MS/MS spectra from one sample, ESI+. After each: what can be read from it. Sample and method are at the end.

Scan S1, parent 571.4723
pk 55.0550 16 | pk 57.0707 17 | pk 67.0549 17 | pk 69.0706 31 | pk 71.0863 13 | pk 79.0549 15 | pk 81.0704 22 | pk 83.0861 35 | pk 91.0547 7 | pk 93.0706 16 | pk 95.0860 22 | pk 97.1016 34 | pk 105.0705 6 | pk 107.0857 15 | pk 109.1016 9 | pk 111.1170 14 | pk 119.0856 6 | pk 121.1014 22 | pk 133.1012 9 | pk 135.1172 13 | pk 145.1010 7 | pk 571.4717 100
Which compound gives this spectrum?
Tentative composition C37H63O4+. RT 7.2 min.
Assigned peaks: 55.0550 = C4H7+; 57.0707 = C4H9+; 67.0549 = C5H7+; 69.0706 = C5H9+; 71.0863 = C5H11+; 79.0549 = C6H7+; 81.0704 = C6H9+; 83.0861 = C6H11+; 91.0547 = C7H7+; 93.0706 = C7H9+; 95.0860 = C7H11+; 97.1016 = C7H13+; 105.0705 = C8H9+; 107.0857 = C8H11+; 109.1016 = C8H13+; 111.1170 = C8H15+; 119.0856 = C9H11+; 121.1014 = C9H13+; 133.1012 = C10H13+; 135.1172 = C10H15+; 145.1010 = C11H13+; 571.4717 = C37H63O4+ precursor

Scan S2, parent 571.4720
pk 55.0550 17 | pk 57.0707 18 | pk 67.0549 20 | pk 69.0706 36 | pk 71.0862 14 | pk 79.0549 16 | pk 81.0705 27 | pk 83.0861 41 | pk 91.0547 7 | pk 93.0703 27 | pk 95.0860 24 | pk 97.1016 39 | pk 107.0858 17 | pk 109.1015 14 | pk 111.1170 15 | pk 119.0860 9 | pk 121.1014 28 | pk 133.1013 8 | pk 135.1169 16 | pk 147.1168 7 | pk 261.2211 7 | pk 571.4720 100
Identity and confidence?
Tentative composition C37H63O4+. RT 7.3 min.
Assigned peaks: 55.0550 = C4H7+; 57.0707 = C4H9+; 67.0549 = C5H7+; 69.0706 = C5H9+; 71.0862 = C5H11+; 79.0549 = C6H7+; 81.0705 = C6H9+; 83.0861 = C6H11+; 91.0547 = C7H7+; 93.0703 = C7H9+; 95.0860 = C7H11+; 97.1016 = C7H13+; 107.0858 = C8H11+; 109.1015 = C8H13+; 111.1170 = C8H15+; 119.0860 = C9H11+; 121.1014 = C9H13+; 133.1013 = C10H13+; 135.1169 = C10H15+; 147.1168 = C11H15+; 261.2211 = C18H29O+; 571.4720 = C37H63O4+ precursor

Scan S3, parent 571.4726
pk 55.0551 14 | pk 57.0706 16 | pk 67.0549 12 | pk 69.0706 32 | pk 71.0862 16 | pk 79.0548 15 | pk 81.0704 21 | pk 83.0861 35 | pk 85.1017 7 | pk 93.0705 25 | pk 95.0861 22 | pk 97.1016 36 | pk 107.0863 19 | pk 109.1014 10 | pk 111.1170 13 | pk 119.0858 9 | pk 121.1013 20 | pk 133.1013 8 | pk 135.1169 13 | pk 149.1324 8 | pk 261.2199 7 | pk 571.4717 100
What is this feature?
Tentative composition C37H63O4+. RT 7.0 min.
Assigned peaks: 55.0551 = C4H7+; 57.0706 = C4H9+; 67.0549 = C5H7+; 69.0706 = C5H9+; 71.0862 = C5H11+; 79.0548 = C6H7+; 81.0704 = C6H9+; 83.0861 = C6H11+; 85.1017 = C6H13+; 93.0705 = C7H9+; 95.0861 = C7H11+; 97.1016 = C7H13+; 107.0863 = C8H11+; 109.1014 = C8H13+; 111.1170 = C8H15+; 119.0858 = C9H11+; 121.1013 = C9H13+; 133.1013 = C10H13+; 135.1169 = C10H15+; 149.1324 = C11H17+; 571.4717 = C37H63O4+ precursor

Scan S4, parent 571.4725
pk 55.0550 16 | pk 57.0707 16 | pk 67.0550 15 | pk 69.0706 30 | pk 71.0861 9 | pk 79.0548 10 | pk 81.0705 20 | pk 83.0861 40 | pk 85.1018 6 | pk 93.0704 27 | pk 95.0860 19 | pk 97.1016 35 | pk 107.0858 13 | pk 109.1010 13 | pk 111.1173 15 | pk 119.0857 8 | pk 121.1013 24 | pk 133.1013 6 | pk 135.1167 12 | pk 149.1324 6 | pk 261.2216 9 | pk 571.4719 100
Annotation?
Tentative composition C37H63O4+. RT 7.1 min.
Assigned peaks: 55.0550 = C4H7+; 57.0707 = C4H9+; 67.0550 = C5H7+; 69.0706 = C5H9+; 71.0861 = C5H11+; 79.0548 = C6H7+; 81.0705 = C6H9+; 83.0861 = C6H11+; 85.1018 = C6H13+; 93.0704 = C7H9+; 95.0860 = C7H11+; 97.1016 = C7H13+; 107.0858 = C8H11+; 109.1010 = C8H13+; 111.1173 = C8H15+; 119.0857 = C9H11+; 121.1013 = C9H13+; 133.1013 = C10H13+; 135.1167 = C10H15+; 149.1324 = C11H17+; 261.2216 = C18H29O+; 571.4719 = C37H63O4+ precursor

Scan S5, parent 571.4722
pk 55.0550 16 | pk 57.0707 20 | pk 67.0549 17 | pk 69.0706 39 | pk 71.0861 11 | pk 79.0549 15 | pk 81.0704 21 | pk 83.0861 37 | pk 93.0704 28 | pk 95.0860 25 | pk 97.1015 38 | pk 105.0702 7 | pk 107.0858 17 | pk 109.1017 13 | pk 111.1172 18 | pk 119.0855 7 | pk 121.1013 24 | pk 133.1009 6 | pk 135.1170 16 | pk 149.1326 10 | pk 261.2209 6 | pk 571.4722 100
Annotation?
Tentative composition C37H63O4+. RT 7.1 min.
Assigned peaks: 55.0550 = C4H7+; 57.0707 = C4H9+; 67.0549 = C5H7+; 69.0706 = C5H9+; 71.0861 = C5H11+; 79.0549 = C6H7+; 81.0704 = C6H9+; 83.0861 = C6H11+; 93.0704 = C7H9+; 95.0860 = C7H11+; 97.1015 = C7H13+; 105.0702 = C8H9+; 107.0858 = C8H11+; 109.1017 = C8H13+; 111.1172 = C8H15+; 119.0855 = C9H11+; 121.1013 = C9H13+; 133.1009 = C10H13+; 135.1170 = C10H15+; 149.1326 = C11H17+; 261.2209 = C18H29O+; 571.4722 = C37H63O4+ precursor

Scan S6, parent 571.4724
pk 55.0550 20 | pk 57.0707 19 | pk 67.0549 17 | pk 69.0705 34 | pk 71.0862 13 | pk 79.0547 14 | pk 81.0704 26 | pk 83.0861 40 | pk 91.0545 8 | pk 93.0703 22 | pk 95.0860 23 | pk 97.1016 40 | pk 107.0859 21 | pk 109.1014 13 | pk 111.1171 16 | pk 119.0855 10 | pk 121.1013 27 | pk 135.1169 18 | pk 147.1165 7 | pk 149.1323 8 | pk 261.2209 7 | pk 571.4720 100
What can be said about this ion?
Tentative composition C37H63O4+. RT 7.2 min.
Assigned peaks: 55.0550 = C4H7+; 57.0707 = C4H9+; 67.0549 = C5H7+; 69.0705 = C5H9+; 71.0862 = C5H11+; 79.0547 = C6H7+; 81.0704 = C6H9+; 83.0861 = C6H11+; 91.0545 = C7H7+; 93.0703 = C7H9+; 95.0860 = C7H11+; 97.1016 = C7H13+; 107.0859 = C8H11+; 109.1014 = C8H13+; 111.1171 = C8H15+; 119.0855 = C9H11+; 121.1013 = C9H13+; 135.1169 = C10H15+; 147.1165 = C11H15+; 149.1323 = C11H17+; 261.2209 = C18H29O+; 571.4720 = C37H63O4+ precursor

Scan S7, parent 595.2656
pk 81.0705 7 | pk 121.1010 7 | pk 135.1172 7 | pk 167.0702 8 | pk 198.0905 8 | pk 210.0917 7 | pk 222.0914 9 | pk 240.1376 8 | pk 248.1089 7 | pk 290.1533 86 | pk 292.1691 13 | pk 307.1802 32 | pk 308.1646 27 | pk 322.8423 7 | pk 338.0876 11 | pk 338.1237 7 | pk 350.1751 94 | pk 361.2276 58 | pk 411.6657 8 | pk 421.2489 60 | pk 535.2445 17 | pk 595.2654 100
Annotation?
Neutral losses: C2H4O2 to 535.2445. Fragments with one fitting formula: 135.1172 C10H15+, 121.1010 C9H13+. RT 7.0 min.

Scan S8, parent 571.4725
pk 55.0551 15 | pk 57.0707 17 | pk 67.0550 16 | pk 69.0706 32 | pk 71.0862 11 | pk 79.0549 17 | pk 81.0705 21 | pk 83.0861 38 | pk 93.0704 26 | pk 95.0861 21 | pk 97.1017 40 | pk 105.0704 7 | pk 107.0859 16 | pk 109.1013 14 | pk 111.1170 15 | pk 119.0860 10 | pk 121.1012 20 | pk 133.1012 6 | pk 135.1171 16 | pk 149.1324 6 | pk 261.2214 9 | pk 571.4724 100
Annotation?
Tentative composition C37H63O4+. RT 7.2 min.
Assigned peaks: 55.0551 = C4H7+; 57.0707 = C4H9+; 67.0550 = C5H7+; 69.0706 = C5H9+; 71.0862 = C5H11+; 79.0549 = C6H7+; 81.0705 = C6H9+; 83.0861 = C6H11+; 93.0704 = C7H9+; 95.0861 = C7H11+; 97.1017 = C7H13+; 105.0704 = C8H9+; 107.0859 = C8H11+; 109.1013 = C8H13+; 111.1170 = C8H15+; 119.0860 = C9H11+; 121.1012 = C9H13+; 133.1012 = C10H13+; 135.1171 = C10H15+; 149.1324 = C11H17+; 261.2214 = C18H29O+; 571.4724 = C37H63O4+ precursor

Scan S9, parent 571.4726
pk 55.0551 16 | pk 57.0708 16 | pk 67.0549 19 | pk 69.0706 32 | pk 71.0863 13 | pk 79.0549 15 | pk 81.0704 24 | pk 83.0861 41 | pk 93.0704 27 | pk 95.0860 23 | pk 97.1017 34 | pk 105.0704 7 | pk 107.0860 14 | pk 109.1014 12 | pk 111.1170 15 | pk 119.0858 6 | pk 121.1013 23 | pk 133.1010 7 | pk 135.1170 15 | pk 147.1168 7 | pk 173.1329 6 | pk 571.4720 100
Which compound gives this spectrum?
Tentative composition C37H63O4+. RT 7.0 min.
Assigned peaks: 55.0551 = C4H7+; 57.0708 = C4H9+; 67.0549 = C5H7+; 69.0706 = C5H9+; 71.0863 = C5H11+; 79.0549 = C6H7+; 81.0704 = C6H9+; 83.0861 = C6H11+; 93.0704 = C7H9+; 95.0860 = C7H11+; 97.1017 = C7H13+; 105.0704 = C8H9+; 107.0860 = C8H11+; 109.1014 = C8H13+; 111.1170 = C8H15+; 119.0858 = C9H11+; 121.1013 = C9H13+; 133.1010 = C10H13+; 135.1170 = C10H15+; 147.1168 = C11H15+; 173.1329 = C13H17+; 571.4720 = C37H63O4+ precursor

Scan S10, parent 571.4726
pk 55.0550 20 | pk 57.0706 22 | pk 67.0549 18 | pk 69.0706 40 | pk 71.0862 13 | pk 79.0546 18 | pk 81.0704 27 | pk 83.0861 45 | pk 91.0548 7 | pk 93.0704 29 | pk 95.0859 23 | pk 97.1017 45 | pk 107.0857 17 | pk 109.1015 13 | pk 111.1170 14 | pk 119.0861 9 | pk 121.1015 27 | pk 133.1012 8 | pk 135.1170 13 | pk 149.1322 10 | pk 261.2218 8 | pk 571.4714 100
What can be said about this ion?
Tentative composition C37H63O4+. RT 7.0 min.
Assigned peaks: 55.0550 = C4H7+; 57.0706 = C4H9+; 67.0549 = C5H7+; 69.0706 = C5H9+; 71.0862 = C5H11+; 79.0546 = C6H7+; 81.0704 = C6H9+; 83.0861 = C6H11+; 91.0548 = C7H7+; 93.0704 = C7H9+; 95.0859 = C7H11+; 97.1017 = C7H13+; 107.0857 = C8H11+; 109.1015 = C8H13+; 111.1170 = C8H15+; 119.0861 = C9H11+; 121.1015 = C9H13+; 133.1012 = C10H13+; 135.1170 = C10H15+; 149.1322 = C11H17+; 261.2218 = C18H29O+; 571.4714 = C37H63O4+ precursor

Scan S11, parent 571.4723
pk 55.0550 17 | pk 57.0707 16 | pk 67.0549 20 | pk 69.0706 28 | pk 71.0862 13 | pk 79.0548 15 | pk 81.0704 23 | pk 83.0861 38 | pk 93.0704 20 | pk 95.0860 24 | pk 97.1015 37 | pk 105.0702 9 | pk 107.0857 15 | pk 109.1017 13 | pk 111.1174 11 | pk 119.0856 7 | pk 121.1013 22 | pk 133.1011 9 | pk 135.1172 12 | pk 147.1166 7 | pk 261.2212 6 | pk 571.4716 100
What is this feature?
Tentative composition C37H63O4+. RT 7.1 min.
Assigned peaks: 55.0550 = C4H7+; 57.0707 = C4H9+; 67.0549 = C5H7+; 69.0706 = C5H9+; 71.0862 = C5H11+; 79.0548 = C6H7+; 81.0704 = C6H9+; 83.0861 = C6H11+; 93.0704 = C7H9+; 95.0860 = C7H11+; 97.1015 = C7H13+; 105.0702 = C8H9+; 107.0857 = C8H11+; 109.1017 = C8H13+; 111.1174 = C8H15+; 119.0856 = C9H11+; 121.1013 = C9H13+; 133.1011 = C10H13+; 135.1172 = C10H15+; 147.1166 = C11H15+; 261.2212 = C18H29O+; 571.4716 = C37H63O4+ precursor

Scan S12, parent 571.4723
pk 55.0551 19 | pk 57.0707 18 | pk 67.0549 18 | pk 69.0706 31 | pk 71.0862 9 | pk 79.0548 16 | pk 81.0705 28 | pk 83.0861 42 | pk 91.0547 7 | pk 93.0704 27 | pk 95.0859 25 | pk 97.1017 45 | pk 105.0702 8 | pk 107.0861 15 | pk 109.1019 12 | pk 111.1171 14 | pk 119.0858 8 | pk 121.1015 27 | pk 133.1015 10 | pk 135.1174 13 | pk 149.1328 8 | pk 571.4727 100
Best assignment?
Tentative composition C37H63O4+. RT 7.1 min.
Assigned peaks: 55.0551 = C4H7+; 57.0707 = C4H9+; 67.0549 = C5H7+; 69.0706 = C5H9+; 71.0862 = C5H11+; 79.0548 = C6H7+; 81.0705 = C6H9+; 83.0861 = C6H11+; 91.0547 = C7H7+; 93.0704 = C7H9+; 95.0859 = C7H11+; 97.1017 = C7H13+; 105.0702 = C8H9+; 107.0861 = C8H11+; 109.1019 = C8H13+; 111.1171 = C8H15+; 119.0858 = C9H11+; 121.1015 = C9H13+; 133.1015 = C10H13+; 135.1174 = C10H15+; 149.1328 = C11H17+; 571.4727 = C37H63O4+ precursor

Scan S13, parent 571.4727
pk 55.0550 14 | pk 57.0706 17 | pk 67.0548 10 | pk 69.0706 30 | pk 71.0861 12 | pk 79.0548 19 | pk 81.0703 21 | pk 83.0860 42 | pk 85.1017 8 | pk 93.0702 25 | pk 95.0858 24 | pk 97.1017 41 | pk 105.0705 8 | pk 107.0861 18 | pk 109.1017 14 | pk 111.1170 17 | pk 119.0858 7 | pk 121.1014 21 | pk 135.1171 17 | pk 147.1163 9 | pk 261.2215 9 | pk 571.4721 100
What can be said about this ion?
Tentative composition C37H63O4+. RT 6.9 min.
Assigned peaks: 55.0550 = C4H7+; 57.0706 = C4H9+; 67.0548 = C5H7+; 69.0706 = C5H9+; 71.0861 = C5H11+; 79.0548 = C6H7+; 81.0703 = C6H9+; 83.0860 = C6H11+; 85.1017 = C6H13+; 93.0702 = C7H9+; 95.0858 = C7H11+; 97.1017 = C7H13+; 105.0705 = C8H9+; 107.0861 = C8H11+; 109.1017 = C8H13+; 111.1170 = C8H15+; 119.0858 = C9H11+; 121.1014 = C9H13+; 135.1171 = C10H15+; 147.1163 = C11H15+; 261.2215 = C18H29O+; 571.4721 = C37H63O4+ precursor

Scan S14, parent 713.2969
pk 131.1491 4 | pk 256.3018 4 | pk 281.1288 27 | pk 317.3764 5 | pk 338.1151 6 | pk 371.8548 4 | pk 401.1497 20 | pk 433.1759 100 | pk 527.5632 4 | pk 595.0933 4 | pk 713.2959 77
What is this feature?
Tentative composition C42H41N4O7+. RT 7.2 min.
Assigned peaks: 281.1288 = C17H17N2O2+; 401.1497 = C24H21N2O4+; 433.1759 = C25H25N2O5+; 713.2959 = C42H41N4O7+ precursor

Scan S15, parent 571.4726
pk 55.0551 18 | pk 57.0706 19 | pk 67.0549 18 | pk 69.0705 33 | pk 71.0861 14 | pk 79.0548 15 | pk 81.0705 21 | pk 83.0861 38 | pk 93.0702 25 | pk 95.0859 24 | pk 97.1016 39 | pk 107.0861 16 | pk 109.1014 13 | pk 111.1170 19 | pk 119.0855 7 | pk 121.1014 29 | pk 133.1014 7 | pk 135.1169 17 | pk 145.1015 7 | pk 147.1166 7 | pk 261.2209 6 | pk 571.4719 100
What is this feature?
Tentative composition C37H63O4+. RT 6.9 min.
Assigned peaks: 55.0551 = C4H7+; 57.0706 = C4H9+; 67.0549 = C5H7+; 69.0705 = C5H9+; 71.0861 = C5H11+; 79.0548 = C6H7+; 81.0705 = C6H9+; 83.0861 = C6H11+; 93.0702 = C7H9+; 95.0859 = C7H11+; 97.1016 = C7H13+; 107.0861 = C8H11+; 109.1014 = C8H13+; 111.1170 = C8H15+; 119.0855 = C9H11+; 121.1014 = C9H13+; 133.1014 = C10H13+; 135.1169 = C10H15+; 145.1015 = C11H13+; 147.1166 = C11H15+; 261.2209 = C18H29O+; 571.4719 = C37H63O4+ precursor

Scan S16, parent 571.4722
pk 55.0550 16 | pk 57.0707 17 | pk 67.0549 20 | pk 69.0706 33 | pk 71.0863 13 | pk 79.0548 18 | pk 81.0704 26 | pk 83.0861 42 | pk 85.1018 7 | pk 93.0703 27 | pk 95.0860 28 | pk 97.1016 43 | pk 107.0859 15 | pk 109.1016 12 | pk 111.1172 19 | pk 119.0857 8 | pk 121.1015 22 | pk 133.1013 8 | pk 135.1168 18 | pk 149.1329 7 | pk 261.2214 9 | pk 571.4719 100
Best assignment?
Tentative composition C37H63O4+. RT 7.2 min.
Assigned peaks: 55.0550 = C4H7+; 57.0707 = C4H9+; 67.0549 = C5H7+; 69.0706 = C5H9+; 71.0863 = C5H11+; 79.0548 = C6H7+; 81.0704 = C6H9+; 83.0861 = C6H11+; 85.1018 = C6H13+; 93.0703 = C7H9+; 95.0860 = C7H11+; 97.1016 = C7H13+; 107.0859 = C8H11+; 109.1016 = C8H13+; 111.1172 = C8H15+; 119.0857 = C9H11+; 121.1015 = C9H13+; 133.1013 = C10H13+; 135.1168 = C10H15+; 149.1329 = C11H17+; 261.2214 = C18H29O+; 571.4719 = C37H63O4+ precursor

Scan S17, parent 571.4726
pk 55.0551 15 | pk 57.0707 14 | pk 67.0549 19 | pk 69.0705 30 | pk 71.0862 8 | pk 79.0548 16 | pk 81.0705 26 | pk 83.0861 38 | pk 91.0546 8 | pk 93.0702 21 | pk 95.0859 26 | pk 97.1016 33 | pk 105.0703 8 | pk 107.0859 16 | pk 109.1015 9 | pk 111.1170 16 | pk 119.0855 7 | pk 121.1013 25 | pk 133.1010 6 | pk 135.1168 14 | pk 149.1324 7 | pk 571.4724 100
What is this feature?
Tentative composition C37H63O4+. RT 7.0 min.
Assigned peaks: 55.0551 = C4H7+; 57.0707 = C4H9+; 67.0549 = C5H7+; 69.0705 = C5H9+; 71.0862 = C5H11+; 79.0548 = C6H7+; 81.0705 = C6H9+; 83.0861 = C6H11+; 91.0546 = C7H7+; 93.0702 = C7H9+; 95.0859 = C7H11+; 97.1016 = C7H13+; 105.0703 = C8H9+; 107.0859 = C8H11+; 109.1015 = C8H13+; 111.1170 = C8H15+; 119.0855 = C9H11+; 121.1013 = C9H13+; 133.1010 = C10H13+; 135.1168 = C10H15+; 149.1324 = C11H17+; 571.4724 = C37H63O4+ precursor

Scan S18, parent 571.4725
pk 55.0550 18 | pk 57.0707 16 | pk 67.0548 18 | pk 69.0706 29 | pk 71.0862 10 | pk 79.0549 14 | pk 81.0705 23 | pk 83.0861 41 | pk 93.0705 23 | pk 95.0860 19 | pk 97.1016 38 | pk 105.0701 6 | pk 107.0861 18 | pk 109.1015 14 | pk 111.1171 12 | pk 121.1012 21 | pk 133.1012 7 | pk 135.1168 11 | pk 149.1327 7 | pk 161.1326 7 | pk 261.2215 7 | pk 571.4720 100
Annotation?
Tentative composition C37H63O4+. RT 6.9 min.
Assigned peaks: 55.0550 = C4H7+; 57.0707 = C4H9+; 67.0548 = C5H7+; 69.0706 = C5H9+; 71.0862 = C5H11+; 79.0549 = C6H7+; 81.0705 = C6H9+; 83.0861 = C6H11+; 93.0705 = C7H9+; 95.0860 = C7H11+; 97.1016 = C7H13+; 105.0701 = C8H9+; 107.0861 = C8H11+; 109.1015 = C8H13+; 111.1171 = C8H15+; 121.1012 = C9H13+; 133.1012 = C10H13+; 135.1168 = C10H15+; 149.1327 = C11H17+; 161.1326 = C12H17+; 261.2215 = C18H29O+; 571.4720 = C37H63O4+ precursor

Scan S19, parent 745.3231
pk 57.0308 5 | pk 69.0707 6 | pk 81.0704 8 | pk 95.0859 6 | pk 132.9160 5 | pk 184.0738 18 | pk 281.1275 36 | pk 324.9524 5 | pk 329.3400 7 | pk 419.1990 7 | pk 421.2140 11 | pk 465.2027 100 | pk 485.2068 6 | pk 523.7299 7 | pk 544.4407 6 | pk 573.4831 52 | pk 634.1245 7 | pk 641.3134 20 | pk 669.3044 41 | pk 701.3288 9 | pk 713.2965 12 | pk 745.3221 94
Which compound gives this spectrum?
Neutral losses: CH4O to 713.2965. Fragments with one fitting formula: 95.0859 C7H11+, 81.0704 C6H9+. RT 7.3 min.

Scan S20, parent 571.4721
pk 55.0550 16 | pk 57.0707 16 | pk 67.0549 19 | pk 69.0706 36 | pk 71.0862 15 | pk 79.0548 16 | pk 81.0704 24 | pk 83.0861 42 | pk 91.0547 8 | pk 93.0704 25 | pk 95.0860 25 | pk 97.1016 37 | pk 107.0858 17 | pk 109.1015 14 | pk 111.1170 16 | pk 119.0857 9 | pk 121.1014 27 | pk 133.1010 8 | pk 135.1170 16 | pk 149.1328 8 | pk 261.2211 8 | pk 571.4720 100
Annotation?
Tentative composition C37H63O4+. RT 7.3 min.
Assigned peaks: 55.0550 = C4H7+; 57.0707 = C4H9+; 67.0549 = C5H7+; 69.0706 = C5H9+; 71.0862 = C5H11+; 79.0548 = C6H7+; 81.0704 = C6H9+; 83.0861 = C6H11+; 91.0547 = C7H7+; 93.0704 = C7H9+; 95.0860 = C7H11+; 97.1016 = C7H13+; 107.0858 = C8H11+; 109.1015 = C8H13+; 111.1170 = C8H15+; 119.0857 = C9H11+; 121.1014 = C9H13+; 133.1010 = C10H13+; 135.1170 = C10H15+; 149.1328 = C11H17+; 261.2211 = C18H29O+; 571.4720 = C37H63O4+ precursor

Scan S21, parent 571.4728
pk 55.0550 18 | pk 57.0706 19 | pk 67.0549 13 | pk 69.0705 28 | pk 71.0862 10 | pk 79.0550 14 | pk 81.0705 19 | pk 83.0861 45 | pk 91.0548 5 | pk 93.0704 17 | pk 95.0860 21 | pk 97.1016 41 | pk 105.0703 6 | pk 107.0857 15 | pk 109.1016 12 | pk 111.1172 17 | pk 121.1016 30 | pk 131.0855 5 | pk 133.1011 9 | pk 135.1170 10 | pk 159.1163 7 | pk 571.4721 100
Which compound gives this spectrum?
Tentative composition C37H63O4+. RT 7.0 min.
Assigned peaks: 55.0550 = C4H7+; 57.0706 = C4H9+; 67.0549 = C5H7+; 69.0705 = C5H9+; 71.0862 = C5H11+; 79.0550 = C6H7+; 81.0705 = C6H9+; 83.0861 = C6H11+; 91.0548 = C7H7+; 93.0704 = C7H9+; 95.0860 = C7H11+; 97.1016 = C7H13+; 105.0703 = C8H9+; 107.0857 = C8H11+; 109.1016 = C8H13+; 111.1172 = C8H15+; 121.1016 = C9H13+; 131.0855 = C10H11+; 133.1011 = C10H13+; 135.1170 = C10H15+; 159.1163 = C12H15+; 571.4721 = C37H63O4+ precursor

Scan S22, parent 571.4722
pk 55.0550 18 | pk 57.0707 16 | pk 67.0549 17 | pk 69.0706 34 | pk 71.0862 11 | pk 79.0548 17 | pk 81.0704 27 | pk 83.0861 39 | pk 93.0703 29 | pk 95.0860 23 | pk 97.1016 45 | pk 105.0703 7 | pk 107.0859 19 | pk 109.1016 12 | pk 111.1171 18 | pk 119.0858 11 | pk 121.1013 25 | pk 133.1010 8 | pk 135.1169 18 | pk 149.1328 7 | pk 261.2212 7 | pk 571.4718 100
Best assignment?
Tentative composition C37H63O4+. RT 7.2 min.
Assigned peaks: 55.0550 = C4H7+; 57.0707 = C4H9+; 67.0549 = C5H7+; 69.0706 = C5H9+; 71.0862 = C5H11+; 79.0548 = C6H7+; 81.0704 = C6H9+; 83.0861 = C6H11+; 93.0703 = C7H9+; 95.0860 = C7H11+; 97.1016 = C7H13+; 105.0703 = C8H9+; 107.0859 = C8H11+; 109.1016 = C8H13+; 111.1171 = C8H15+; 119.0858 = C9H11+; 121.1013 = C9H13+; 133.1010 = C10H13+; 135.1169 = C10H15+; 149.1328 = C11H17+; 261.2212 = C18H29O+; 571.4718 = C37H63O4+ precursor

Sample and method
Organism: Hedera canariensis
MS platform: Orbitrap Fusion
Material: leaf
Setting: botanical garden, adult live plants
Title: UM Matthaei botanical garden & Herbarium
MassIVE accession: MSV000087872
